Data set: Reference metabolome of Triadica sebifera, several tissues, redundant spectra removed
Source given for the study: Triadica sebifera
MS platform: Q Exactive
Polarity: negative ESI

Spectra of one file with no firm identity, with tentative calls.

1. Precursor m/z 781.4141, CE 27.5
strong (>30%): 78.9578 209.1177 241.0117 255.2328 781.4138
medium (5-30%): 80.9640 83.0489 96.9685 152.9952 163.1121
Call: Tentative composition C37H66O15P-.
Fragment ions: 152.9952 = C3H6O5P-; 163.1121 = C11H15O-; 209.1177 = C12H17O3-; 241.0117 = C6H10O8P-; 255.2328 = C16H31O2-; 781.4138 = C37H66O15P- (precursor)

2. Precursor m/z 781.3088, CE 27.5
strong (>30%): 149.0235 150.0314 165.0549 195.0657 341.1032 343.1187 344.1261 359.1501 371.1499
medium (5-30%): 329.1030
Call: Ion C41H49O15-, likely [M-H]- of C41H50O15; structure open.
Fragment ions: 165.0549 = C9H9O3-; 195.0657 = C10H11O4-; 329.1030 = C18H17O6-; 341.1032 = C19H17O6-; 343.1187 = C19H19O6-; 344.1261 = C19H20O6-•; 359.1501 = C20H23O6-; 371.1499 = C21H23O6-
Possible structures for C41H50O15 [M-H]- (probability): COc1cc(C(O)C(CO)Oc2ccc(C(O)C(CO)Oc3c(OC)cc(C4Oc5c(OC)cc(CCCO)cc5C4CO)cc3OC)cc2OC)ccc1O (in silico) (0.13); not listed (0.87)

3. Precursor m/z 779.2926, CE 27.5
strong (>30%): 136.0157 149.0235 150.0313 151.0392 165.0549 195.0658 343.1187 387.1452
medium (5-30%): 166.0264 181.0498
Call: Low-mass fragments fit 166.0264 C6H4N3O3-, 150.0313 C6H4N3O2-. No confident formula. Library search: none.

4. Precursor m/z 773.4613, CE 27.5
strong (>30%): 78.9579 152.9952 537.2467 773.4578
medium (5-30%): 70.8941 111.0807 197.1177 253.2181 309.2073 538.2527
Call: Tentative composition C40H70O12P-.
Fragment ions: 111.0807 = C7H11O-; 152.9952 = C3H6O5P-; 197.1177 = C11H17O3-; 253.2181 = C16H29O2-; 309.2073 = C18H29O4-; 537.2467 = C24H42O11P-; 773.4578 = C40H70O12P- (precursor)

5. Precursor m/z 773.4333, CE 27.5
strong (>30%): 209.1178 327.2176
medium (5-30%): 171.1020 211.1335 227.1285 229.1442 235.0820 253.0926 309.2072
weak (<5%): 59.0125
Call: Tentative composition C39H65O15-.
Fragment ions: 171.1020 = C9H15O3-; 209.1178 = C12H17O3-; 211.1335 = C12H19O3-; 227.1285 = C12H19O4-; 229.1442 = C12H21O4-; 235.0820 = C9H15O7-; 253.0926 = C9H17O8-; 309.2072 = C18H29O4-; 327.2176 = C18H31O5-

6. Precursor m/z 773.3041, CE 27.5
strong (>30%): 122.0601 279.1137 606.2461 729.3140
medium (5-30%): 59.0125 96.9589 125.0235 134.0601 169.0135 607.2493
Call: Tentative composition C40H45N4O12-.
Fragment ions: 122.0601 = C5H6N4-•; 125.0235 = C4H3N3O2-•; 134.0601 = C6H6N4-•; 279.1137 = C17H15N2O2-; 606.2461 = C32H36N3O9-; 729.3140 = C39H45N4O10- (CO2 lost)

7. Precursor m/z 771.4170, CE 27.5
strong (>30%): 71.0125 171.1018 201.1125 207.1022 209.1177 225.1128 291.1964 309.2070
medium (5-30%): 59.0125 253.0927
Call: Tentative composition C39H63O15-.
Fragment ions: 201.1125 = C10H17O4-; 207.1022 = C12H15O3-; 209.1177 = C12H17O3-; 225.1128 = C12H17O4-; 253.0927 = C9H17O8-; 291.1964 = C18H27O3-; 309.2070 = C18H29O4-

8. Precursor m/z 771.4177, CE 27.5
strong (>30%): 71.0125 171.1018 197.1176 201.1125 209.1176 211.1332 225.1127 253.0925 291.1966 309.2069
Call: Tentative composition C39H63O15-.
Fragment ions: 197.1176 = C11H17O3-; 201.1125 = C10H17O4-; 209.1176 = C12H17O3-; 211.1332 = C12H19O3-; 225.1127 = C12H17O4-; 253.0925 = C9H17O8-; 291.1966 = C18H27O3-; 309.2069 = C18H29O4-
